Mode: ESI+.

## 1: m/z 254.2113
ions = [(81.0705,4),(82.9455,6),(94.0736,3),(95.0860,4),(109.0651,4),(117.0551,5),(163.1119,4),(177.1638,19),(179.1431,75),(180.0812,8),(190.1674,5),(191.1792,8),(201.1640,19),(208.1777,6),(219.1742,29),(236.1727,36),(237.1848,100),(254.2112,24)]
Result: C15H28NO2+; most likely C15H24O2 as [M+NH4]+. No structure assigned. Eluted at 517 s.
Peak assignments: 95.0860: C7H11+; 109.0651: C7H9O+; 177.1638: C13H21+; 179.1431: C12H19O+; 191.1792: C14H23+; 201.1640: C15H21+; 219.1742: C15H23O+; 237.1848: C15H25O2+; 254.2112: precursor

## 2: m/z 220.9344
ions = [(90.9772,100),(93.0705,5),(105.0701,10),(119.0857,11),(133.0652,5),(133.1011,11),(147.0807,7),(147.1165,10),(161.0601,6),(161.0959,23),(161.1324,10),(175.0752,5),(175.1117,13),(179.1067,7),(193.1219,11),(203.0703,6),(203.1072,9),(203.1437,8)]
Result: No confident formula. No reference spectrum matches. Eluted at 517 s.

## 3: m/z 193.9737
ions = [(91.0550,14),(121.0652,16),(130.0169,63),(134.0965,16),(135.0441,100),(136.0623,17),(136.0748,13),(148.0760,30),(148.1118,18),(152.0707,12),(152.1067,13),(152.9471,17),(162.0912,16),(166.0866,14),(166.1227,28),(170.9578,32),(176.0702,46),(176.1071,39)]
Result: No confident formula. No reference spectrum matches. Eluted at 537 s.

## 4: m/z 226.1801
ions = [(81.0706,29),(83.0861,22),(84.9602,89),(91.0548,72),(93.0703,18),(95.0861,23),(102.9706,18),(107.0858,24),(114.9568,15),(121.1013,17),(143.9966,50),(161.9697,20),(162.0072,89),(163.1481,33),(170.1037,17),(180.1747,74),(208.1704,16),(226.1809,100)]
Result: Best ion formula, uncertain: C13H24NO2+. Eluted at 541 s.
Peak assignments: 81.0706: C6H9+; 83.0861: C6H11+; 91.0548: C7H7+; 93.0703: C7H9+; 95.0861: C7H11+; 107.0858: C8H11+; 121.1013: C9H13+; 163.1481: C12H19+; 180.1747: C12H22N+; 208.1704: C13H22NO+; 226.1809: precursor

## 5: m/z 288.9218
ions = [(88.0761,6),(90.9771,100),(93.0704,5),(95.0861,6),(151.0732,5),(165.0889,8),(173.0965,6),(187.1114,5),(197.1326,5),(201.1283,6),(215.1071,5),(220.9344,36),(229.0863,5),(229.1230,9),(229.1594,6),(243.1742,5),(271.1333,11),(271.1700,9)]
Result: Fragments with one fitting formula: 88.0761 C4H10NO+. No confident formula. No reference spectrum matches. Eluted at 544 s.

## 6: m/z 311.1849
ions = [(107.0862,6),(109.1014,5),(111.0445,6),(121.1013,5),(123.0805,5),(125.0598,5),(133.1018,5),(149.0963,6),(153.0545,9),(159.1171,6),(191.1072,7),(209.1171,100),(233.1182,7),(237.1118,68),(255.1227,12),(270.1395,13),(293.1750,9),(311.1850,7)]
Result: C17H27O5+; most likely C17H26O5 as [M+H]+. No structure assigned. Eluted at 548 s.
Peak assignments: 107.0862: C8H11+; 109.1014: C8H13+; 111.0445: C6H7O2+; 121.1013: C9H13+; 123.0805: C8H11O+; 125.0598: C7H9O2+; 133.1018: C10H13+; 149.0963: C10H13O+; 153.0545: C8H9O3+; 159.1171: C12H15+; 191.1072: C12H15O2+; 209.1171: C12H17O3+; 233.1182: C14H17O3+; 237.1118: C13H17O4+; 255.1227: C13H19O5+; 293.1750: C17H25O4+; 311.1850: precursor

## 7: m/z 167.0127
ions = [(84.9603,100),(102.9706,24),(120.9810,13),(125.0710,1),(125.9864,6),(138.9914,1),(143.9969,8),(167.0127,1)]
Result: Reads as inorganic or metal-containing ion. Eluted at 552 s.

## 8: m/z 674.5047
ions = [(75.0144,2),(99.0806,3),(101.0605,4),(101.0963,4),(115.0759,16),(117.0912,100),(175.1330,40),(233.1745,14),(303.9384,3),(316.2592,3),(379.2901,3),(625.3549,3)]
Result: Likely PPG (11), CC(O)COC(C)COC(C)COC(C)COC(C)COC(C)COC(C)COC(C)COC(C)COC(C)COC(C)CO (C33H68O12, [M+NH4]+). Class: Organooxygen compounds. Eluted at 567 s.
Chance of each structure for C33H68O12 [M+NH4]+: PPG (11), CC(O)COC(C)COC(C)COC(C)COC(C)COC(C)COC(C)COC(C)COC(C)COC(C)COC(C)CO (70%); none of these (30%)
Peak assignments: 101.0963: C6H13O+; 115.0759: C6H11O2+; 117.0912: C6H13O2+; 175.1330: C9H19O3+; 233.1745: C12H25O4+

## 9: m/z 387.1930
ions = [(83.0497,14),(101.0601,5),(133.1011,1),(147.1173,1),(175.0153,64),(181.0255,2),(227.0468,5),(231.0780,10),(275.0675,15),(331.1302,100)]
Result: Best ion formula, uncertain: C21H27N2O5+. Eluted at 571 s.
Peak assignments: 83.0497: C5H7O+; 101.0601: C5H9O2+; 275.0675: C13H11N2O5+; 331.1302: C17H19N2O5+

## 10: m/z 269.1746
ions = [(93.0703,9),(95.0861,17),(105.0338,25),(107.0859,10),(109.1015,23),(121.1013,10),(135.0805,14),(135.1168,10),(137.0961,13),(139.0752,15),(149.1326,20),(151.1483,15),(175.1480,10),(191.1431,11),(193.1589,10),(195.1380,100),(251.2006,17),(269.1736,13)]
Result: C15H25O4+; most likely C15H24O4 as [M+H]+. No structure assigned. Eluted at 586 s.
Peak assignments: 93.0703: C7H9+; 95.0861: C7H11+; 105.0338: C7H5O+; 107.0859: C8H11+; 109.1015: C8H13+; 121.1013: C9H13+; 135.0805: C9H11O+; 135.1168: C10H15+; 137.0961: C9H13O+; 139.0752: C8H11O2+; 149.1326: C11H17+; 151.1483: C11H19+; 175.1480: C13H19+; 191.1431: C13H19O+; 193.1589: C13H21O+; 195.1380: C12H19O2+; 269.1736: precursor

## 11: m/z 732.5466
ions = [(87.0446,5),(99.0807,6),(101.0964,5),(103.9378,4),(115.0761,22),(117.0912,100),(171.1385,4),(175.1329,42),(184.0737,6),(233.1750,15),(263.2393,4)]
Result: Likely PPG (12), CC(O)COC(C)COC(C)COC(C)COC(C)COC(C)COC(C)COC(C)COC(C)COC(C)COC(C)COC(C)CO (C36H74O13, [M+NH4]+). Class: Organooxygen compounds. Eluted at 587 s.
Chance of each structure for C36H74O13 [M+NH4]+: PPG (12), CC(O)COC(C)COC(C)COC(C)COC(C)COC(C)COC(C)COC(C)COC(C)COC(C)COC(C)COC(C)CO (89%); none of these (11%)
Peak assignments: 87.0446: C4H7O2+; 99.0807: C6H11O+; 101.0964: C6H13O+; 115.0761: C6H11O2+; 117.0912: C6H13O2+; 171.1385: C10H19O2+; 175.1329: C9H19O3+; 233.1750: C12H25O4+

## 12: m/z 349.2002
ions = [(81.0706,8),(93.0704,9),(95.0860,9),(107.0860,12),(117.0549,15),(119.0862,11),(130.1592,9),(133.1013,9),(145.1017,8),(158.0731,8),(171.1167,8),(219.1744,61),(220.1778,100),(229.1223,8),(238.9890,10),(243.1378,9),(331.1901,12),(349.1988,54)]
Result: Precursor loses H2O to 331.1901. Fragments with one fitting formula: 145.1017 C11H13+, 133.1013 C10H13+, 130.1592 C8H20N+, 119.0862 C9H11+, 117.0549 C5H9O3+, 107.0860 C8H11+, 95.0860 C7H11+, 93.0704 C7H9+, 81.0706 C6H9+. No confident formula. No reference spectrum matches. Eluted at 587 s.

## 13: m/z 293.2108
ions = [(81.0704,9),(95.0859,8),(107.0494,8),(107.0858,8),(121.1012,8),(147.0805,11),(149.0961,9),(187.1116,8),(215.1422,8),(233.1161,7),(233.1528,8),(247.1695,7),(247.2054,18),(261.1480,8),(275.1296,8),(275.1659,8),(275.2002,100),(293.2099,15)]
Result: Ion formula C18H29O3+; adduct and structure open. Eluted at 588 s.

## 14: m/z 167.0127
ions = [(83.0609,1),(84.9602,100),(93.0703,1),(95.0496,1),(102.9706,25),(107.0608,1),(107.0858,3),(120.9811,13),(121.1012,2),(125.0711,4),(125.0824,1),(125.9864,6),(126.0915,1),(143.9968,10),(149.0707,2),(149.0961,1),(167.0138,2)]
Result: Reads as inorganic or metal-containing ion. Eluted at 590 s.

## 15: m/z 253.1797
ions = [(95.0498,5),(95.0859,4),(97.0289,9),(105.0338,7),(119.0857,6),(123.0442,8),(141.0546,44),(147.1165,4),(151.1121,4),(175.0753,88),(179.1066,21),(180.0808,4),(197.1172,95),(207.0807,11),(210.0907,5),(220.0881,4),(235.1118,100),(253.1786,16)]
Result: C15H25O3+; most likely C15H24O3 as [M+H]+. No structure assigned. Eluted at 594 s.

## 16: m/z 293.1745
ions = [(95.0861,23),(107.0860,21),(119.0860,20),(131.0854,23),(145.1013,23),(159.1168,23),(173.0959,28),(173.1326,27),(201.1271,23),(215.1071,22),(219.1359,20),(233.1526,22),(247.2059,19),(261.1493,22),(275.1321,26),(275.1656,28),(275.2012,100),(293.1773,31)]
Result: Ion formula C17H25O4+; adduct and structure open. Eluted at 595 s.
Peak assignments: 95.0861: C7H11+; 107.0860: C8H11+; 119.0860: C9H11+; 131.0854: C10H11+; 145.1013: C11H13+; 159.1168: C12H15+; 173.0959: C12H13O+; 173.1326: C13H17+; 201.1271: C14H17O+; 215.1071: C14H15O2+; 261.1493: C16H21O3+; 275.1656: C17H23O3+; 293.1773: precursor

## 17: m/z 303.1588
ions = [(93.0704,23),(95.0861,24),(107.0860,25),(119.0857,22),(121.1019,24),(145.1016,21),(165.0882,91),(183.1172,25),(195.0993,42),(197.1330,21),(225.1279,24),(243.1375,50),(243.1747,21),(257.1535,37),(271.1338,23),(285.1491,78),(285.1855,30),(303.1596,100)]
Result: Best ion formula, uncertain: C18H23O4+. Eluted at 595 s.
Peak assignments: 93.0704: C7H9+; 95.0861: C7H11+; 107.0860: C8H11+; 119.0857: C9H11+; 121.1019: C9H13+; 145.1016: C11H13+; 183.1172: C14H15+; 197.1330: C15H17+; 225.1279: C16H17O+; 257.1535: C17H21O2+; 271.1338: C17H19O3+; 285.1491: C18H21O3+; 303.1596: precursor

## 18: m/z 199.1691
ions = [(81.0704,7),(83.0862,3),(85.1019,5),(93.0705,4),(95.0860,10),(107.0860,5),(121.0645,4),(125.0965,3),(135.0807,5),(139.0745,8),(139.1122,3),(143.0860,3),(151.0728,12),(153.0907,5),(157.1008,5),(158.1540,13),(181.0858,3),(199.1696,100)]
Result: Ion formula C12H23O2+; adduct and structure open. Eluted at 601 s.

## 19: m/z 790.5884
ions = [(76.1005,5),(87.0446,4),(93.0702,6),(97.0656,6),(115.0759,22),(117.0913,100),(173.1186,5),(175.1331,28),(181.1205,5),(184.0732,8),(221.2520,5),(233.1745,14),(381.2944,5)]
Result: Likely CC(O)COC(C)COC(C)COC(C)COC(C)COC(C)COC(C)COC(C)COC(C)COC(C)COC(C)COC(C)COC(C)CO (C39H80O14, [M+NH4]+). Class: Organooxygen compounds. Eluted at 601 s.
Chance of each structure for C39H80O14 [M+NH4]+: CC(O)COC(C)COC(C)COC(C)COC(C)COC(C)COC(C)COC(C)COC(C)COC(C)COC(C)COC(C)COC(C)CO (74%); none of these (26%)
Peak assignments: 87.0446: C4H7O2+; 93.0702: C7H9+; 97.0656: C6H9O+; 115.0759: C6H11O2+; 117.0913: C6H13O2+; 173.1186: C9H17O3+; 175.1331: C9H19O3+; 233.1745: C12H25O4+

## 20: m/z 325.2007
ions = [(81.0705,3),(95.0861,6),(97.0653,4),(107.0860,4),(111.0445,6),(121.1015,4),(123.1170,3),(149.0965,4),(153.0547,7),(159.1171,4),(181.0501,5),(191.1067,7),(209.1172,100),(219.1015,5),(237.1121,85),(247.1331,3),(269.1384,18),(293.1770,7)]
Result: C18H29O5+; most likely C18H28O5 as [M+H]+. No structure assigned. Eluted at 602 s.
Peak assignments: 95.0861: C7H11+; 111.0445: C6H7O2+; 149.0965: C10H13O+; 153.0547: C8H9O3+; 159.1171: C12H15+; 181.0501: C9H9O4+; 191.1067: C12H15O2+; 209.1172: C12H17O3+; 237.1121: C13H17O4+; 269.1384: C14H21O5+

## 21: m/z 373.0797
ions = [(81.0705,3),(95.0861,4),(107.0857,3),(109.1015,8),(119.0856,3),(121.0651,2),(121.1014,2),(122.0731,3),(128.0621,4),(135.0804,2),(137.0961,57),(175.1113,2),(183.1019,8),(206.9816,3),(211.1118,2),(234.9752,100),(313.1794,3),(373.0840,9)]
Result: Fragments with one fitting formula: 137.0961 C9H13O+, 109.1015 C8H13+. Formula candidates: C20H22BrO2+, score 0.42. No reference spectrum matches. Eluted at 605 s.

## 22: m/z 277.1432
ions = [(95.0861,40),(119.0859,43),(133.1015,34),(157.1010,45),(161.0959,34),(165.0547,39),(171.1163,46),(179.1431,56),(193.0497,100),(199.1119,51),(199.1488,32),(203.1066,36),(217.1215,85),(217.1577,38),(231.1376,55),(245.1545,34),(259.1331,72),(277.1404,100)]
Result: Precursor loses H2O to 259.1331, CH2O2 to 231.1376. Fragments with one fitting formula: 133.1015 C10H13+, 119.0859 C9H11+, 95.0861 C7H11+. No confident formula. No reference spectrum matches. Eluted at 608 s.

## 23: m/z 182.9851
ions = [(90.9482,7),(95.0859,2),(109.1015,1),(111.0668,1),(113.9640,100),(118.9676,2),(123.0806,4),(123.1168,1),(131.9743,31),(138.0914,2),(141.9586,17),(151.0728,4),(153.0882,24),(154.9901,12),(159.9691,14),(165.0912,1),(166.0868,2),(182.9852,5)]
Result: Reads as inorganic or metal-containing ion. A better scan would help confirm this. Eluted at 611 s.

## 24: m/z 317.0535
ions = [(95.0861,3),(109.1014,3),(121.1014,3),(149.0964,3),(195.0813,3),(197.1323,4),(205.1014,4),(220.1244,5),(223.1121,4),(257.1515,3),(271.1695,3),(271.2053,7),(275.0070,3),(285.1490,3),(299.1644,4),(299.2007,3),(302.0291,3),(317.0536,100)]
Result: Precursor loses C3H6 to 275.0070. Fragments with one fitting formula: 109.1014 C8H13+, 95.0861 C7H11+. No confident formula. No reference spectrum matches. Eluted at 612 s.

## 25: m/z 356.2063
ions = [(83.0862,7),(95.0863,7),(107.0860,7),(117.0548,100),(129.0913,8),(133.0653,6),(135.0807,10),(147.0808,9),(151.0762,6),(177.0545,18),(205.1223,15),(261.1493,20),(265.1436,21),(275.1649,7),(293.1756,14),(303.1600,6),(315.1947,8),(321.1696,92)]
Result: C18H30NO6+; most likely C18H26O6 as [M+NH4]+. No structure assigned. Eluted at 614 s.
Peak assignments: 83.0862: C6H11+; 95.0863: C7H11+; 107.0860: C8H11+; 117.0548: C5H9O3+; 129.0913: C7H13O2+; 133.0653: C9H9O+; 135.0807: C9H11O+; 147.0808: C10H11O+; 151.0762: C9H11O2+; 177.0545: C10H9O3+; 205.1223: C13H17O2+; 261.1493: C16H21O3+; 265.1436: C15H21O4+; 275.1649: C17H23O3+; 293.1756: C17H25O4+; 303.1600: C18H23O4+; 321.1696: C18H25O5+

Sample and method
Source given for the study: environmental samples
Mass spectrometer: Q Exactive
Preparation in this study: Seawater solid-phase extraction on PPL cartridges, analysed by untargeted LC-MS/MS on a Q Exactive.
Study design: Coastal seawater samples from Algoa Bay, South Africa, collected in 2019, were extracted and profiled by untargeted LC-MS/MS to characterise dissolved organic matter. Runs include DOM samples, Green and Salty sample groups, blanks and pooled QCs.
Material: coastal sea water DOM
Extract: PPL solid-phase extraction
Title: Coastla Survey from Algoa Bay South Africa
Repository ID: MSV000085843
